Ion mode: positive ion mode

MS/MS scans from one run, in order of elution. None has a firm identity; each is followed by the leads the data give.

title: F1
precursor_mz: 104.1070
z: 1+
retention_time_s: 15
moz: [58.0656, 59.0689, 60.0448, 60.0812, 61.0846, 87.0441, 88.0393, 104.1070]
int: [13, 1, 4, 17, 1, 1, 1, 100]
label: ["C3H8N+ dimethyliminium", null, "C2H6NO+ (C3H8 lost)", "C3H10N+ protonated trimethylamine", null, null, null, "C5H14NO+ (precursor)"]
ID: Likely Choline, C[N+](C)(C)CCO (C5H14NO, [M]+). Confidence 0.84.
Candidates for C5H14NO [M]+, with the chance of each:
Choline, C[N+](C)(C)CCO (0.84)
other (0.16)

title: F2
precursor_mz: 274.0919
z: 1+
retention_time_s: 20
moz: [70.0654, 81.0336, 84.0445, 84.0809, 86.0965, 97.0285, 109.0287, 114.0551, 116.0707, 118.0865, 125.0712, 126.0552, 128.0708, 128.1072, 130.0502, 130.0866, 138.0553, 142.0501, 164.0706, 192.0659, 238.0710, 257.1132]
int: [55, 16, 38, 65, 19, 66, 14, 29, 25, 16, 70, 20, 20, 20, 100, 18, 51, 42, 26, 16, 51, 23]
label: ["C4H8N+", "C5H5O+", "C4H6NO+", "C5H10N+", "C5H12N+", "C5H5O2+", "C6H5O2+", "C5H8NO2+", "C5H10NO2+", "C5H12NO2+", null, "C6H8NO2+", "C6H10NO2+", "C7H14NO+", "C5H8NO3+", "C6H12NO2+", "C7H8NO2+", "C6H8NO3+", "C9H10NO2+", "C10H10NO3+ (CH6O4 lost)", "C11H12NO5+ (2 H2O lost)", null]
ID: Ion formula probably C11H16NO7+. Confidence 0.74.

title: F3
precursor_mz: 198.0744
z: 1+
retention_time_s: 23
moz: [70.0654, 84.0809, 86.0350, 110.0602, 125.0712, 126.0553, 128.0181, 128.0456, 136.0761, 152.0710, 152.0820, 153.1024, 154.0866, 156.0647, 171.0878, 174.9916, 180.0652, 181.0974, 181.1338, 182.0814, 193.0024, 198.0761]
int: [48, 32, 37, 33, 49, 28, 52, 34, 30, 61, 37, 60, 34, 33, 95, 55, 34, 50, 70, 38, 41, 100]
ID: Neutral losses: H2O to 180.0652, C2H2O to 156.0647. By mass alone: 152.0820 C7H10N3O+, 126.0553 C6H8NO2+, 125.0712 C6H9N2O+, 110.0602 C6H8NO+, 84.0809 C5H10N+, 70.0654 C4H8N+.

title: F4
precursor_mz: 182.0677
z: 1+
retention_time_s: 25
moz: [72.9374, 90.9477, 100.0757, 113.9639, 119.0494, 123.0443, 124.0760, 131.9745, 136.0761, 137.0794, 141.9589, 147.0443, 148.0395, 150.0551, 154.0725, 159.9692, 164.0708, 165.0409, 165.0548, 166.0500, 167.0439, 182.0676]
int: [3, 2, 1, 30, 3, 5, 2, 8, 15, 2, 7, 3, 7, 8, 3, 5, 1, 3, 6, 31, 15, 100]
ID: Ion formula probably C6H8N5O2+. This scan alone may not settle the call.

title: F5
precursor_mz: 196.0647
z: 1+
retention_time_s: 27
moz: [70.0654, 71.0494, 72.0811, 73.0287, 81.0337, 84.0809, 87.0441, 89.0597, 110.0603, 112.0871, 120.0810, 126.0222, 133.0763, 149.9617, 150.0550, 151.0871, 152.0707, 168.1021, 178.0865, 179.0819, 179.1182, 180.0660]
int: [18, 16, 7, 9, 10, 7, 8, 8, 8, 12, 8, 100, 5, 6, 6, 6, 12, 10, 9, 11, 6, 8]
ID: By mass alone: 133.0763 C8H9N2+, 120.0810 C8H10N+, 89.0597 C4H9O2+, 87.0441 C4H7O2+, 84.0809 C5H10N+, 73.0287 C3H5O2+, 72.0811 C4H10N+, 71.0494 C4H7O+, 70.0654 C4H8N+.

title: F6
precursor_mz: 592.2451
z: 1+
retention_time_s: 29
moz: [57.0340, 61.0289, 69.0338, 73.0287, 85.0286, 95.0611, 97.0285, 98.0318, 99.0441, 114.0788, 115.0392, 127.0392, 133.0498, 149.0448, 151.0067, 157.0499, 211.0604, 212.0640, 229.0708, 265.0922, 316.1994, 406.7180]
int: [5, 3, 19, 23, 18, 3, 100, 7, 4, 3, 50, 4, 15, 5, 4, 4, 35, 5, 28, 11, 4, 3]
label: ["C3H5O+", null, "C4H5O+", "C3H5O2+", "C4H5O2+", null, "C5H5O2+", null, "C5H7O2+", null, "C5H7O3+", null, "C5H9O4+", "C5H9O5+", null, null, "C10H11O5+", null, "C10H13O6+", "C10H17O8+", null, null]
ID: Ion formula probably C22H42NO17+. Confidence 0.74.

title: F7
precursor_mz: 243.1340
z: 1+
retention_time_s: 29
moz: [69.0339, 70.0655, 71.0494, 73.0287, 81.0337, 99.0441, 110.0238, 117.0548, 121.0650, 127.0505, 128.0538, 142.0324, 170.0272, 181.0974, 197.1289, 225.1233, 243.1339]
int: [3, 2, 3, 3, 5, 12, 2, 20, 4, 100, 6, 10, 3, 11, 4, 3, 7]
label: [null, null, null, null, "C5H5O+", "C5H7O2+", null, "C5H9O3+", null, "C5H7N2O2+", null, null, null, "C9H13N2O2+ (C2H6O2 lost)", null, null, "C11H19N2O4+ (precursor)"]
ID: Ion C11H19N2O4+, likely [M+H]+ of C11H18N2O4; structure open. Confidence 0.75.
Candidates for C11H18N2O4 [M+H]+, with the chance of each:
CC1=CN(C2CC(O)C(CO)O2)C(=O)NC1C (0.11)
other (0.89)

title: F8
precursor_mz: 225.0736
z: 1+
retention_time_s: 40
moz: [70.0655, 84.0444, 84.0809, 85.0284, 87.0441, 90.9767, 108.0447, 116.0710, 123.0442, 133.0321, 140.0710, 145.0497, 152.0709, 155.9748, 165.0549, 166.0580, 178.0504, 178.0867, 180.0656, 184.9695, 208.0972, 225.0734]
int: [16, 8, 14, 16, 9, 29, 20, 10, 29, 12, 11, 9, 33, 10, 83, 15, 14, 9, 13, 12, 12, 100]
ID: By mass alone: 152.0709 C8H10NO2+, 145.0497 C6H9O4+, 116.0710 C5H10NO2+, 108.0447 C6H6NO+, 87.0441 C4H7O2+, 85.0284 C4H5O2+, 84.0444 C4H6NO+, 70.0655 C4H8N+.

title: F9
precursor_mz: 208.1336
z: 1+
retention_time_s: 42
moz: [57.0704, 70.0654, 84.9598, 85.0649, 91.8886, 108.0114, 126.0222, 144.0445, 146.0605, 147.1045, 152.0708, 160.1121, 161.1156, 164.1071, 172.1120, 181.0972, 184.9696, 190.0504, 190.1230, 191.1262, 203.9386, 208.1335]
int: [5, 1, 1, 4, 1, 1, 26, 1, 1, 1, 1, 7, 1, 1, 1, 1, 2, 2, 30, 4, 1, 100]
label: ["C4H9+", null, null, "C5H9O+", null, null, null, null, null, null, null, "C11H14N+ (CH4O2 lost)", null, null, null, null, null, null, "C12H16NO+ (H2O lost)", null, null, "C12H18NO2+ (precursor)"]
ID: Ion formula probably C12H18NO2+. Confidence 0.80.

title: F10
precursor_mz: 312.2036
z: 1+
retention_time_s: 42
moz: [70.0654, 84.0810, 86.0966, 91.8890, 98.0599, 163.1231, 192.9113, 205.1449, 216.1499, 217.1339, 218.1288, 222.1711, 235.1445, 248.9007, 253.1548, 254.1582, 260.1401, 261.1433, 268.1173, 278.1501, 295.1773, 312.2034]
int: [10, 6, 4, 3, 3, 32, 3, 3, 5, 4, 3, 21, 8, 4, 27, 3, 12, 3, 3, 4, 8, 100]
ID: Formula candidates: C14H26N5O3+ 0.70. If right, neutral C14H25N5O3, [M+H]+. Assuming C14H26N5O3+: peaks explained: 295.1773 C14H23N4O3+, 253.1548 C13H21N2O3+, 235.1445 C13H19N2O2+, 222.1711 C11H20N5+, 218.1288 C12H16N3O+, 217.1339 C13H17N2O+, 216.1499 C13H18N3+, 205.1449 C11H17N4+, 163.1231 C10H15N2+, 98.0599 C5H8NO+, 86.0966 C5H12N+, 84.0810 C5H10N+, 70.0654 C4H8N+. Neutral losses: NH3 to 295.1773.

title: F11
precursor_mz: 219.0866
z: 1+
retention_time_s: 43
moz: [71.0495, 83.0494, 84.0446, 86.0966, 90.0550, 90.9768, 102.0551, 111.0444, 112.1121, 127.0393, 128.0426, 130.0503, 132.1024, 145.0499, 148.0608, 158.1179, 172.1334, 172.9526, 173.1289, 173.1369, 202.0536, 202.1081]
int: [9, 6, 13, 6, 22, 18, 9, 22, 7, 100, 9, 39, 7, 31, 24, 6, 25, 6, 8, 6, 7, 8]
label: ["C4H7O+", "C5H7O+", null, null, null, null, null, "C6H7O2+", null, "C6H7O3+ (C3H8O3 lost)", null, null, null, "C6H9O4+ (C3H6O2 lost)", null, null, null, null, null, null, null, null]
ID: Ion formula probably C9H15O6+. Confidence 0.78.

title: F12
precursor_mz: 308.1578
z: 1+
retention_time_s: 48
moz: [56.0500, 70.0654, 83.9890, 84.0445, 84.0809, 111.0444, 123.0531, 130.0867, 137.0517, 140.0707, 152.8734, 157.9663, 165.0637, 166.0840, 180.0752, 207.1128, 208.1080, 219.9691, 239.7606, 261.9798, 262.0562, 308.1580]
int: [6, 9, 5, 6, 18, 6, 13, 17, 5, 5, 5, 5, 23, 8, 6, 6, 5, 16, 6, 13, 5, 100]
label: ["C3H6N+", "C4H8N+", null, "C4H6NO+", "C5H10N+", "C6H7O2+", "C4H8N2NaO+", "C6H12NO2+", null, "C7H10NO2+", null, null, "C6H10N2NaO2+", "C7H13NNaO2+", "C6H11N3NaO2+", "C11H15N2O2+", "C10H14N3O2+", null, null, null, null, "C13H23N3NaO4+ (precursor)"]
ID: Ion C13H23N3NaO4+, likely [M+Na]+ of C13H23N3O4; structure open. Another ion of the same compound would help confirm this. Confidence 0.86.

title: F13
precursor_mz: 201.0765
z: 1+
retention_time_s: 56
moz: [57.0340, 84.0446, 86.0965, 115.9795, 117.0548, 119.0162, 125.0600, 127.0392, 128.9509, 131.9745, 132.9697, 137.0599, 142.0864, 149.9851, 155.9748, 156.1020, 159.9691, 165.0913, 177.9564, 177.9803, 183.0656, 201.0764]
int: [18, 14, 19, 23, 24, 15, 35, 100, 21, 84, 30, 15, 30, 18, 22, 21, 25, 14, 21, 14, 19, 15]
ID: Neutral losses: H2O to 183.0656, CH2O2 + H2O to 137.0599. By mass alone: 137.0599 C8H9O2+, 127.0392 C6H7O3+, 125.0600 C7H9O2+, 117.0548 C5H9O3+, 84.0446 C4H6NO+, 57.0340 C3H5O+.

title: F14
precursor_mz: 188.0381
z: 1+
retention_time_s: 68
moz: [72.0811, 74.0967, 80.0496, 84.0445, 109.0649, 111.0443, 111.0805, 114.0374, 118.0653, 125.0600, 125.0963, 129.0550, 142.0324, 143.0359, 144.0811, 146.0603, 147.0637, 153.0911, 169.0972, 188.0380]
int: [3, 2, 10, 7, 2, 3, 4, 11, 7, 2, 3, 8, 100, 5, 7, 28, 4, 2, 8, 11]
label: [null, null, "C5H6N+", "C4H6NO+", null, null, null, "C5H8NS+ (C2H2O3 lost)", null, null, null, "C6H9O3+ (CHNS lost)", "C6H8NOS+ (CH2O2 lost)", null, null, null, null, null, null, "C7H10NO3S+ (precursor)"]
ID: [M+H]+ of C7H9NO3S; best candidate, uncertain: O=C(O)C1CSC2CCC(=O)N21. Confidence 0.56.
Candidates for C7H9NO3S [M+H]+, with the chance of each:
O=C(O)C1CSC2CCC(=O)N21 (0.56)
other (0.44)

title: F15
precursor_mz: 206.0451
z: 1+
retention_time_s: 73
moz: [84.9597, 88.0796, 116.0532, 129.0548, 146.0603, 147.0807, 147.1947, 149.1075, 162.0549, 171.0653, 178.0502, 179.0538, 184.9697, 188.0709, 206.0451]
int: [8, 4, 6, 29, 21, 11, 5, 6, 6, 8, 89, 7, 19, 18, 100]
label: [null, null, null, null, null, null, null, null, "C9H8NO2+ (CO2 lost)", null, "C9H8NO3+ (CO lost)", null, null, null, "C10H8NO4+ (precursor)"]
ID: Likely xanthurenic acid, O=C(O)c1cc(O)c2cccc(O)c2n1 (C10H7NO4, [M+H]+). Class: Quinolines and derivatives. This scan alone may not settle the call. Confidence 0.70.
Candidates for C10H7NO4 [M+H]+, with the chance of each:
xanthurenic acid, O=C(O)c1cc(O)c2cccc(O)c2n1 (0.70)
other (0.30)

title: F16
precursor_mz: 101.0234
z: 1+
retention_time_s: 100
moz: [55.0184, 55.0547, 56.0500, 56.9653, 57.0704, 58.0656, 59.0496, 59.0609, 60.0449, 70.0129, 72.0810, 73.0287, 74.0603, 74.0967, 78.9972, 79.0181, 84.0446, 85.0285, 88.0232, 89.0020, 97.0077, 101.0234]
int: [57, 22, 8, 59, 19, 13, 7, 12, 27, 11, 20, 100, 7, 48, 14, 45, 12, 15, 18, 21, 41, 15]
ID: Ion formula C4H5O3+; adduct and structure open. Some main peaks are unassigned, so the spectrum may be mixed.

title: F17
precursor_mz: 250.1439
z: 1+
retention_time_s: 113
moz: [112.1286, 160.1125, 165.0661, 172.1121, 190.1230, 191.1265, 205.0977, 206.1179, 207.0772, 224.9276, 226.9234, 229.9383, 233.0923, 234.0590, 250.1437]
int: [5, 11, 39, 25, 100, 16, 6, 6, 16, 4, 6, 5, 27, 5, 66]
label: [null, "C11H14N+ (C3H6O3 lost)", null, "C12H14N+ (C2H6O3 lost)", "C12H16NO+ (C2H4O2 lost)", null, null, "C12H16NO2+ (C2H4O lost)", null, null, null, null, null, null, "C14H20NO3+ (precursor)"]
ID: Ion formula probably C14H20NO3+. Confidence 0.80.

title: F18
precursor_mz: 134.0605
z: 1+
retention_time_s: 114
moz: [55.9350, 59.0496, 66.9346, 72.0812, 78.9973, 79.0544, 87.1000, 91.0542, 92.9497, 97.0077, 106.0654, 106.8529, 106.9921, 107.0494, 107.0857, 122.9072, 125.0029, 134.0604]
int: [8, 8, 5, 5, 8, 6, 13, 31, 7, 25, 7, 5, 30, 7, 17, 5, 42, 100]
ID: Ion formula C8H8NO+; adduct and structure open. May be an in-source fragment.

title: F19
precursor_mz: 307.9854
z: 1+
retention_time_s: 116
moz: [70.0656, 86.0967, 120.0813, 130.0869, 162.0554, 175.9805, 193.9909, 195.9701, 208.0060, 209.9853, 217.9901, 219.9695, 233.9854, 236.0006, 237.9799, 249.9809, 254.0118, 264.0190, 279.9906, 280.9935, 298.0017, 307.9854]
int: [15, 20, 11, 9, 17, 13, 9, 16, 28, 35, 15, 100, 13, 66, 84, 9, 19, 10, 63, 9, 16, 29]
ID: Likely iron adduct ion: FeC11H10NO6+. Confidence 0.86.

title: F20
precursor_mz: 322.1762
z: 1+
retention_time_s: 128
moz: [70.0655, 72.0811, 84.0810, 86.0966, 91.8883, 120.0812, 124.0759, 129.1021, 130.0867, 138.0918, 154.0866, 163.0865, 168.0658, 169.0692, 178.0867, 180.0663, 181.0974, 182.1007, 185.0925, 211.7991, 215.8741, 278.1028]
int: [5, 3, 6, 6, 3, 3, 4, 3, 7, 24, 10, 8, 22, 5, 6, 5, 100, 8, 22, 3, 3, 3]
label: ["C4H8N+", null, "C5H10N+", "C5H12N+", null, null, "C7H10NO+", null, "C6H12NO2+", "C8H12NO+", "C8H12NO2+", "C9H11N2O+", "C8H10NO3+", null, "C10H12NO2+", "C9H10NO3+", "C9H13N2O2+", null, "C8H13N2O3+", null, null, null]
ID: Ion C16H24N3O4+, likely [M+H]+ of C16H23N3O4; structure open. This scan alone may not settle the call. Confidence 0.91.

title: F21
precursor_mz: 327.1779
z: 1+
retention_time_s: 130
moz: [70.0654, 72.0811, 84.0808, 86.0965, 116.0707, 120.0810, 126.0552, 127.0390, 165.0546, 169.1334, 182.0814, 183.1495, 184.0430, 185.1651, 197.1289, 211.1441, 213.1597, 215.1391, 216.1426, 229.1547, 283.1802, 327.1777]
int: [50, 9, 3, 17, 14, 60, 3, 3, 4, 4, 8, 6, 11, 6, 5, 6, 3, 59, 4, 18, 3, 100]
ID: Formula candidates: C13H23N6O4+ 0.35. By mass alone: 169.1334 C9H17N2O+, 120.0810 C8H10N+, 116.0707 C5H10NO2+, 86.0965 C5H12N+, 84.0808 C5H10N+, 72.0811 C4H10N+, 70.0654 C4H8N+.

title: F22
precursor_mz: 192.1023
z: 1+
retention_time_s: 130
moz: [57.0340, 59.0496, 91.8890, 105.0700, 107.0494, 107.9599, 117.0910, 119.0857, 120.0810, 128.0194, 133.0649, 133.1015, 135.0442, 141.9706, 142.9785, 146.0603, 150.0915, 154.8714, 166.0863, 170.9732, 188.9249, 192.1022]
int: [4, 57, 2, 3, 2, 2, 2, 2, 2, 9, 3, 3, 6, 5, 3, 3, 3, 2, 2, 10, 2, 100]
label: ["C3H5O+", "C3H7O+", null, "C8H9+ (C3H5NO2 lost)", null, null, null, null, null, null, "C9H9O+ (C2H5NO lost)", "C10H13+ (CHNO2 lost)", "C8H7O2+ (C3H7N lost)", null, null, "C9H8NO+ (C2H6O lost)", "C9H12NO+ (C2H2O lost)", null, null, null, null, "C11H14NO2+ (precursor)"]
ID: Ion formula probably C11H14NO2+. Confidence 0.68.
